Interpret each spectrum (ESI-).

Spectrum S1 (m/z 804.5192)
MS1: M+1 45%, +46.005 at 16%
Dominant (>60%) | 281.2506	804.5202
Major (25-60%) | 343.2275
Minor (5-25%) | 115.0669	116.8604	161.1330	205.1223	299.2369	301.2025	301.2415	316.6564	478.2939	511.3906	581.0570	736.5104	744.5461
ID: The ion is C45H75NO9P-. Retention time: 371 s. CE 25.

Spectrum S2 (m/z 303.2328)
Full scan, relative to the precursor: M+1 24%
Dominant (>60%) | 303.2326 [precursor]
Minor (5-25%) | 259.2434 [C19H31-]	301.2097
Trace (<5%) | 110.9300	205.1958 [C15H25-]	230.8629
ID: Likely formula C20H32O2 ([M-H]-, ion C20H31O2-). Class: Fatty Acyls. Retention time: 373 s. CE 25.

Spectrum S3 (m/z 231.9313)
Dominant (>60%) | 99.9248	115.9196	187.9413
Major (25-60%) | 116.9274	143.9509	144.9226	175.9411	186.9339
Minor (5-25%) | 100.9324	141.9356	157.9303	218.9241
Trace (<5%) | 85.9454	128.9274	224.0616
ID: Likely inorganic or metal-containing ion. Retention time: 375 s. CE 25.

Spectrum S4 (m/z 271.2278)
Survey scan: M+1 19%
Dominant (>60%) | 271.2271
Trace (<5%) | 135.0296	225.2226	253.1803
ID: Ion formula probably C16H31O3-. Retention time: 376 s. CE 25.

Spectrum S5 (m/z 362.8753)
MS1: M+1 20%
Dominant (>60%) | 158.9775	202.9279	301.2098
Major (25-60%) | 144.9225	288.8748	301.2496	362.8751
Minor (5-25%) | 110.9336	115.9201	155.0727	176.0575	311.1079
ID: Likely inorganic or metal-containing ion. A better scan would help confirm this. Retention time: 377 s. CE 25.

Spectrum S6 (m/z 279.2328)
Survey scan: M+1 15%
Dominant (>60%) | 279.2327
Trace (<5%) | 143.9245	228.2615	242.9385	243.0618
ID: Ion formula probably C18H31O2-. A better scan would help confirm this. Retention time: 377 s. CE 25.

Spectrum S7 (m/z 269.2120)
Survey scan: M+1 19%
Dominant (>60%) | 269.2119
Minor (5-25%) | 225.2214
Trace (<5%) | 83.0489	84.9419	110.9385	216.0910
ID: The ion is C16H29O3-. A better scan would help confirm this. Retention time: 378 s. CE 25.

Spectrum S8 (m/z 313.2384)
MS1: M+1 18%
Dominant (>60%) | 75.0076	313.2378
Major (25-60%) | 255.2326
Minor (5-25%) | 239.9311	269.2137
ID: Likely formula C18H34O4 ([M-H]-, ion C18H33O4-). Retention time: 378 s. CE 25.

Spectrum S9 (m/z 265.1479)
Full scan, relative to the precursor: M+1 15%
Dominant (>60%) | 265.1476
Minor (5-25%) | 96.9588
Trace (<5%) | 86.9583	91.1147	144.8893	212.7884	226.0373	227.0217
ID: The ion is C12H25O4S-. A better scan would help confirm this. Retention time: 379 s. CE 25.

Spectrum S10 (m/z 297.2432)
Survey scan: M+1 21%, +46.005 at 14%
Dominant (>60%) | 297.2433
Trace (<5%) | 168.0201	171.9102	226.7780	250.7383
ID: The ion is C18H33O3-. A better scan would help confirm this. Retention time: 381 s. CE 25.

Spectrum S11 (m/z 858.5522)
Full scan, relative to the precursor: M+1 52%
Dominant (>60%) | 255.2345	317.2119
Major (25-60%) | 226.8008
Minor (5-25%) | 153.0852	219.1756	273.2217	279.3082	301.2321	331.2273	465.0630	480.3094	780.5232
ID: Ion formula probably C45H81NO12P-. Retention time: 381 s. CE 25.

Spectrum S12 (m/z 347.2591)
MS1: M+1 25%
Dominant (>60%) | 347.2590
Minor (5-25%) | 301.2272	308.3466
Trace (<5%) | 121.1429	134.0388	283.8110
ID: Ion formula probably C22H35O3-. A better scan would help confirm this. Retention time: 381 s. CE 25.

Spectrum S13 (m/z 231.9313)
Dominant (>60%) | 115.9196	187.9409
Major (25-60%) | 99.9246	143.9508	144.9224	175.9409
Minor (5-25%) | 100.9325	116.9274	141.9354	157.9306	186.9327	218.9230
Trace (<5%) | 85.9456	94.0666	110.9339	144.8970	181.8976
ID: Likely inorganic or metal-containing ion. Retention time: 382 s. CE 25.

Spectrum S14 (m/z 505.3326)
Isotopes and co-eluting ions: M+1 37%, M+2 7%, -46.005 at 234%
Dominant (>60%) | 459.3262 [C32H43O2-]
Minor (5-25%) | 137.0861	279.2290	280.2346	301.2066	301.2403
ID: Ion formula probably C33H45O4-. A better scan would help confirm this. Retention time: 382 s. CE 25.

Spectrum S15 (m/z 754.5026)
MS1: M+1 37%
Dominant (>60%) | 255.2323 [C16H31O2-]	319.2287	754.5014 [precursor]
Major (25-60%) | 228.0286 [C5H11NO7P-]	293.2112 [C18H29O3-]
Minor (5-25%) | 96.9665	144.8950	186.1506 [C10H20NO2-]	213.7898	228.0510 [C9H10NO6-]	752.2147
ID: A weak lead: PE 36:4;O, C41H74NO9P, [M-H]-. Retention time: 383 s. CE 25.

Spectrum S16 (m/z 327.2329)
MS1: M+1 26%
Dominant (>60%) | 283.2437 [C21H31-]	327.2320 [precursor]
Major (25-60%) | 301.2257
Minor (5-25%) | 146.9367	229.1957 [C17H25-]
ID: A weak lead: FA 22:6, C22H32O2, [M-H]-. Retention time: 383 s. CE 25.

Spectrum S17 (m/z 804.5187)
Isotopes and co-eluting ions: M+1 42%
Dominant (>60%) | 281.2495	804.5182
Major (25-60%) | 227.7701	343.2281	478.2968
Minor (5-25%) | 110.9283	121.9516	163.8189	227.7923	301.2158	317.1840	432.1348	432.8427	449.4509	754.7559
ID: Ion formula probably C45H75NO9P-. Retention time: 383 s. CE 25.

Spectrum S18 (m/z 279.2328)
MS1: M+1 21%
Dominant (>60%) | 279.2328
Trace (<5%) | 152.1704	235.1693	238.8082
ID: Ion formula probably C18H31O2-. Possibly formed in the source. Retention time: 384 s. CE 25.

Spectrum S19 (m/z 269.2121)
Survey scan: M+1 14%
Dominant (>60%) | 269.2118 [precursor]
Trace (<5%) | 225.2223 [C15H29O-]	259.2633
ID: The ion is C16H29O3-. A better scan would help confirm this. Retention time: 385 s. CE 25.

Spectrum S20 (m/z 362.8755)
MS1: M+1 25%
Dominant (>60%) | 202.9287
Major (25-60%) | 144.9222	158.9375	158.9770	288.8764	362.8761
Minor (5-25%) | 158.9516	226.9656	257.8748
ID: Likely inorganic or metal-containing ion. Retention time: 385 s. CE 25.

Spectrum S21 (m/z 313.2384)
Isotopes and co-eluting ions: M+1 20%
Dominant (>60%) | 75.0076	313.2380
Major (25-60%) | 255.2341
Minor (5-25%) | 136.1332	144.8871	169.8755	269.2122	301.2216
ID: Ion formula probably C18H33O4-. A better scan would help confirm this. Retention time: 386 s. CE 25.

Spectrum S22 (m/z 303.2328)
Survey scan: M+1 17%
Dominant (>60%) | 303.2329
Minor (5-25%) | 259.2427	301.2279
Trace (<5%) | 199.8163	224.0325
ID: Ion formula probably C20H31O2-. Possibly formed in the source. Retention time: 387 s. CE 25.

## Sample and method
Mass spectrometer: Thermo Q Exactive Plus Orbitrap
Preparation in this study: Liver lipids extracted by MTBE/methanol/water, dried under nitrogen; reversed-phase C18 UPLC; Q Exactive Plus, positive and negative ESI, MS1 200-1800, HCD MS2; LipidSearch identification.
Sample: method: negative mode, reversed phase C18; run type: pooled QC; material: Liver; chromatography: Reversed phase; ACQUITY UPLC CSH C18 (100 x 2.1mm,1.7um)
Dataset: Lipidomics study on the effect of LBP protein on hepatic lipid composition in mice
